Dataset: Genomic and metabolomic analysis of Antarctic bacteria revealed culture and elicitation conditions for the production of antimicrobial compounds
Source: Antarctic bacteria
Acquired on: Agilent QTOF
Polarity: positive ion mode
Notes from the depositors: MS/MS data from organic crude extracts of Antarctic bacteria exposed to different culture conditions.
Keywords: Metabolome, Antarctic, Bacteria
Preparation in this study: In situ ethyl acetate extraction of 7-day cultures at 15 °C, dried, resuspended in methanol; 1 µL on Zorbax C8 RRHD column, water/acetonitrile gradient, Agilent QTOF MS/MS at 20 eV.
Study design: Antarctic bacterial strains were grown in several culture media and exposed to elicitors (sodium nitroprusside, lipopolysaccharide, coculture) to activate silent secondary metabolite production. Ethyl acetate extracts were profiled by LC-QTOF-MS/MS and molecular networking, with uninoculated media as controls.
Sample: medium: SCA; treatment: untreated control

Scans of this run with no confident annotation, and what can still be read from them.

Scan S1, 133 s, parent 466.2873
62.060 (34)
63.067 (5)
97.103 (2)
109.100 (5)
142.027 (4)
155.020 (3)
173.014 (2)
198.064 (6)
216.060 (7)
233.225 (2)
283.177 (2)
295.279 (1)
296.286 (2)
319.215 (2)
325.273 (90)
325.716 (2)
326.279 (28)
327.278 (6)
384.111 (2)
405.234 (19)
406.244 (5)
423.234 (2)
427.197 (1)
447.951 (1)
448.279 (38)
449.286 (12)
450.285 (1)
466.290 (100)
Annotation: Probably LPE 17:1, C22H44NO7P, as [M+H]+. (p = 0.79).
Annotated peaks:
  62.060: C2H8NO+
  109.100: C8H13+
  142.027: C2H9NO4P+
  325.273: C20H37O3+
  448.279: C22H43NO6P+ (loss of H2O)
  466.290: precursor

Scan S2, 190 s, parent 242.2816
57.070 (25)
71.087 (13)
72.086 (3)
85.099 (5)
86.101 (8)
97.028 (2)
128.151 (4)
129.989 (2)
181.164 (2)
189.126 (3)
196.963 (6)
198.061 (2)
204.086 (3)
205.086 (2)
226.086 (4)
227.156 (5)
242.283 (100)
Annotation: The ion is C16H36N+.

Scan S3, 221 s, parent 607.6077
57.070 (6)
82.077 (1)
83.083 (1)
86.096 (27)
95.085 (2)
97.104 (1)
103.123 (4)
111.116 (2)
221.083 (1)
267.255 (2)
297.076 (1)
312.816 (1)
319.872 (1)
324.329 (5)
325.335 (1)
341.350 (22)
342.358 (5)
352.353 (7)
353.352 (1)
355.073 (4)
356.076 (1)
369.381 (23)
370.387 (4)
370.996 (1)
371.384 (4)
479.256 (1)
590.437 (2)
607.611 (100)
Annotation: Ion C39H79N2O2+, likely [M+H]+ of C39H78N2O2; structure open. (p = 0.87).
Candidates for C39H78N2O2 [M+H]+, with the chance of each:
  CCCCCCCCCCCCCCCCCC(=O)NCCCCCNC(=O)CCCCCCCCCCCCCCC (in silico), p=19%
  not listed, p=81%
Annotated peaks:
  57.070: C4H9+
  86.096: C5H12N+
  95.085: C7H11+
  103.123: C5H15N2+
  111.116: C8H15+
  341.350: C21H45N2O+
  352.353: C23H46NO+
  353.352: C22H45N2O+
  369.381: C23H49N2O+
  607.611: precursor

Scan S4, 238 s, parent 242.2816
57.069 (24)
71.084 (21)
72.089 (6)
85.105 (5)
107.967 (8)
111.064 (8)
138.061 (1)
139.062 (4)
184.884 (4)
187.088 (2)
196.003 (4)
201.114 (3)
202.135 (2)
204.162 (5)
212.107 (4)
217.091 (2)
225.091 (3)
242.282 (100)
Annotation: The ion is C16H36N+.
